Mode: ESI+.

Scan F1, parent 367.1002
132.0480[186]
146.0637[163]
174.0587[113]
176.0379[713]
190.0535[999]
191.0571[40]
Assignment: Formula candidates: C13H23N2O6S2+ 0.23. RT 169 s.

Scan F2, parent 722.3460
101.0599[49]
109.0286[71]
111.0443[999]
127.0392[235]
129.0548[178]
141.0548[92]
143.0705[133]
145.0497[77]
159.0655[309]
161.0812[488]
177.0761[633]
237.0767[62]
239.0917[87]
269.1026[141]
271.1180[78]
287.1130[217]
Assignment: Formula candidates: C29H56NO19+ 0.22. By mass alone: 143.0705 C7H11O3+, 141.0548 C7H9O3+, 129.0548 C6H9O3+, 127.0392 C6H7O3+, 111.0443 C6H7O2+, 109.0286 C6H5O2+. RT 169 s.

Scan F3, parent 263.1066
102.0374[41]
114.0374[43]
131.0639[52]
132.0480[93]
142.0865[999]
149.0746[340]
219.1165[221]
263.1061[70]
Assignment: Ion C10H19N2O4S+, likely [M+H]+ of C10H18N2O4S; structure open. RT 170 s.
Peak formulas, by exact mass: m/z 102.0374 C4H8NS+; m/z 114.0374 C5H8NS+; m/z 131.0639 C5H11N2S+; m/z 132.0480 C5H10NOS+; m/z 142.0865 C7H12NO2+; m/z 149.0746 C5H13N2OS+; m/z 219.1165 C9H19N2O2S+ (loss of CO2); m/z 263.1061 C10H19N2O4S+ (precursor)

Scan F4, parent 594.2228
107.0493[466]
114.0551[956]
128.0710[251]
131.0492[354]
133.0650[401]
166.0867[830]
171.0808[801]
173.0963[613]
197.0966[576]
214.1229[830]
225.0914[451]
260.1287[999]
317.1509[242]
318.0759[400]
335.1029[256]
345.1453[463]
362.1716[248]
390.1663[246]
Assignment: By mass alone: 128.0710 C6H10NO2+, 114.0551 C5H8NO2+, 107.0493 C7H7O+. RT 171 s.

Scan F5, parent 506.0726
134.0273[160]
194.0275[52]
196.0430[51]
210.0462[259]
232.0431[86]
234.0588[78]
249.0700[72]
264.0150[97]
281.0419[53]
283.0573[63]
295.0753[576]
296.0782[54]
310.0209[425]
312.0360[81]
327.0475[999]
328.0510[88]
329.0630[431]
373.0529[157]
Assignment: Likely metal adduct ion. RT 172 s.

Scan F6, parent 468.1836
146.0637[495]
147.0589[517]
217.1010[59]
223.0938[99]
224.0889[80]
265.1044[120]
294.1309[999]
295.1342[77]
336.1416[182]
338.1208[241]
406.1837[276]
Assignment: Precursor loses C5H8O4 to 336.1416, C8H13NO5 to 265.1044. RT 175 s.

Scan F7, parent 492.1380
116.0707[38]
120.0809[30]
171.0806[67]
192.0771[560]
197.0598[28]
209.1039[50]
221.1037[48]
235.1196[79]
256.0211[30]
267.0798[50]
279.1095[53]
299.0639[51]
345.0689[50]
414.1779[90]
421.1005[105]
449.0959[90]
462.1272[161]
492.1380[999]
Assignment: Precursor loses CH2O to 462.1272. By mass alone: 120.0809 C8H10N+, 116.0707 C5H10NO2+. RT 184 s.

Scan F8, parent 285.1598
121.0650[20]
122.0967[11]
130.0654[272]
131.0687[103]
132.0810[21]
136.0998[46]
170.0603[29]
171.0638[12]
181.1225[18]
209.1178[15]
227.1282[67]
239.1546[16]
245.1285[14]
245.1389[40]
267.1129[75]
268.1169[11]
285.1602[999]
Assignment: Best ion formula, uncertain: C17H21N2O2+. This ion alone may not settle the call. RT 184 s.
Peak formulas, by exact mass: m/z 121.0650 C8H9O+; m/z 122.0967 C8H12N+; m/z 130.0654 C9H8N+; m/z 132.0810 C9H10N+; m/z 136.0998 C8H12N2+•; m/z 170.0603 C11H8NO+; m/z 181.1225 C11H17O2+; m/z 239.1546 C16H19N2+ (loss of CH2O2); m/z 245.1285 C14H17N2O2+ (loss of C3H4); m/z 285.1602 C17H21N2O2+ (precursor)

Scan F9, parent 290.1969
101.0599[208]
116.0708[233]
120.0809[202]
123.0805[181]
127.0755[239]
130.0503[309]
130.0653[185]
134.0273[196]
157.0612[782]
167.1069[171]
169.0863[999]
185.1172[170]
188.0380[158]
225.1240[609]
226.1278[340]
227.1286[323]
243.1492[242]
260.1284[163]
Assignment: By mass alone: 130.0503 C5H8NO3+, 127.0755 C7H11O2+, 116.0708 C5H10NO2+, 101.0599 C5H9O2+. RT 185 s.

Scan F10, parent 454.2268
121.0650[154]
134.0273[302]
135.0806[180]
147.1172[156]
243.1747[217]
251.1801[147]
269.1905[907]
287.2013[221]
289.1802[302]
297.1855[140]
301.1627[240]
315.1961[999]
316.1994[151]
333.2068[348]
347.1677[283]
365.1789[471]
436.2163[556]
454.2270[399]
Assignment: Best ion formula, uncertain: C23H36NO6S+. RT 186 s.
Peak formulas, by exact mass: m/z 121.0650 C8H9O+; m/z 134.0273 C4H8NO2S+; m/z 135.0806 C9H11O+; m/z 147.1172 C11H15+; m/z 243.1747 C17H23O+; m/z 251.1801 C19H23+; m/z 269.1905 C19H25O+; m/z 287.2013 C19H27O2+; m/z 289.1802 C18H25O3+; m/z 297.1855 C20H25O2+; m/z 301.1627 C19H25OS+; m/z 315.1961 C20H27O3+; m/z 333.2068 C20H29O4+; m/z 347.1677 C20H27O3S+; m/z 365.1789 C20H29O4S+ (loss of C3H7NO2); m/z 436.2163 C23H34NO5S+ (loss of H2O); m/z 454.2270 C23H36NO6S+ (precursor)

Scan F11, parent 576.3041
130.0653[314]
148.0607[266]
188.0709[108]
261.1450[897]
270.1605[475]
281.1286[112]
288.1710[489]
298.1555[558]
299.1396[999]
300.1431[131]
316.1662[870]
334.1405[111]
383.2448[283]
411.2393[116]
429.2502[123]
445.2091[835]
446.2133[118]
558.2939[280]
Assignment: Formula candidates: C29H48NNaO7P+ 0.20. Precursor loses H2O to 558.2939. By mass alone: 130.0653 C9H8N+. RT 186 s.

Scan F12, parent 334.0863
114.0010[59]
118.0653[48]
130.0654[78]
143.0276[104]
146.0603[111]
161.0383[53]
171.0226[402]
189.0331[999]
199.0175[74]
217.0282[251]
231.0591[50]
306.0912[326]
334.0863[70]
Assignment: Ion C15H16N3O4S+, likely [M+H]+ of C15H15N3O4S; structure open. Likely class: Carboxylic acids and derivatives. RT 187 s.
Ranked candidates for C15H15N3O4S [M+H]+: O=C(O)CNC(=O)C1CSC(c2c[nH]c3ccccc23)C(=O)N1 (in silico): 0.15; O=CN1C(C(=O)NCC(=O)O)CSC1c1c[nH]c2ccccc12 (in silico): 0.03; none of these: 0.82
Peak formulas, by exact mass: m/z 114.0010 C4H4NOS+; m/z 118.0653 C8H8N+; m/z 130.0654 C9H8N+; m/z 143.0276 C5H7N2OS+; m/z 146.0603 C9H8NO+; m/z 199.0175 C7H7N2O3S+; m/z 217.0282 C7H9N2O4S+; m/z 231.0591 C12H11N2OS+; m/z 306.0912 C14H16N3O3S+ (loss of CO); m/z 334.0863 C15H16N3O4S+ (precursor)

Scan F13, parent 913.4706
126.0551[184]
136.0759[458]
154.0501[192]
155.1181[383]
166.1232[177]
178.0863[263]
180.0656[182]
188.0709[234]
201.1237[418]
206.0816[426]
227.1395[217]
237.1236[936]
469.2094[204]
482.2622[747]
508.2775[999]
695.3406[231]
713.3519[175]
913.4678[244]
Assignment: By mass alone: 166.1232 C10H16NO+, 155.1181 C8H15N2O+, 154.0501 C7H8NO3+, 136.0759 C8H10NO+, 126.0551 C6H8NO2+. RT 188 s.

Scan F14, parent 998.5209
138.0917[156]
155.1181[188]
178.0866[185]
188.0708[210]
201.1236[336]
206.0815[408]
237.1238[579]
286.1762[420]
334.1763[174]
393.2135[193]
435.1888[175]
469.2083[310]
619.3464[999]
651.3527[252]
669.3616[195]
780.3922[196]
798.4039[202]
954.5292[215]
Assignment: Precursor loses CO2 to 954.5292. By mass alone: 155.1181 C8H15N2O+, 138.0917 C8H12NO+. RT 189 s.

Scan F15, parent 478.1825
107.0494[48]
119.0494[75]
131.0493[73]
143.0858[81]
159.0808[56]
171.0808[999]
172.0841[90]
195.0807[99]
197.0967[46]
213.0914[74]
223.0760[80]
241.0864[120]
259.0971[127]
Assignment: Formula candidates: C22H28N3O9+ 0.33. By mass alone: 143.0858 C11H11+. RT 194 s.

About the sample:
Species: Streptomyces sp.
Acquired on: Q Exactive
Medium: ISP-2 agar
Method: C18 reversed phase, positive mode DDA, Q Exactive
Extract: methanol
Material: culture extract
Time: 14 days
Project: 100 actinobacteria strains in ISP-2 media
